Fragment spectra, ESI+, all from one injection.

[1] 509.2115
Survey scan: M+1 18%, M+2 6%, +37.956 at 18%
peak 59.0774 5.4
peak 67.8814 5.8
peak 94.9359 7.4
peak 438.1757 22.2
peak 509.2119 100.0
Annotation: C20H34KN6O7+; most likely C20H34N6O7 as [M+K]+. No structure assigned. Likely class: Polypeptides. This ion alone may not settle the call. tR 7.7 min. CE 50.

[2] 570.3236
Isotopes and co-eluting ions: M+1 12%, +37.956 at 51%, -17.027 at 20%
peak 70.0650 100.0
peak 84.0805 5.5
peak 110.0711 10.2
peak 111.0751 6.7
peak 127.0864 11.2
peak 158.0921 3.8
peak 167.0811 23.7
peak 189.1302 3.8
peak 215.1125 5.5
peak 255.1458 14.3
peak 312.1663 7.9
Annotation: C25H44N7O8+; most likely C25H43N7O8 as [M+H]+. No structure assigned. Likely class: Carboxylic acids and derivatives. A better scan would help confirm this. tR 7.7 min. CE 50.

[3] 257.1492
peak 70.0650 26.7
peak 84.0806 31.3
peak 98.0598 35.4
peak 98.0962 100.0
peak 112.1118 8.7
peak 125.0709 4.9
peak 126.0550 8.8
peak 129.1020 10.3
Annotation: C12H21N2O4+; most likely C12H20N2O4 as [M+H]+. No structure assigned. Likely class: Carboxylic acids and derivatives. The spectrum may be mixed. tR 7.7 min. CE 50.
Possible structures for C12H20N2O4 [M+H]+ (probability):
CCC(C)C(NC(=O)CN1CCCC1=O)C(=O)O, p=0.10
CC(C)CC(NC(=O)C1CCCN1C=O)C(=O)O (in silico), p=0.06
CCC(C)C(NC(=O)C1CCCN1C=O)C(=O)O (in silico), p=0.05
CC(C)CC(NC(=O)CN1CCCC1=O)C(=O)O, p=0.03
not listed, p=0.76

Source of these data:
Source: Escherichia coli
Instrument: Thermo Orbitrap Exploris 240
Run details: time: 2 h; strain: clinical isolate; dose: 4x MIC; material: culture supernatant
Dataset: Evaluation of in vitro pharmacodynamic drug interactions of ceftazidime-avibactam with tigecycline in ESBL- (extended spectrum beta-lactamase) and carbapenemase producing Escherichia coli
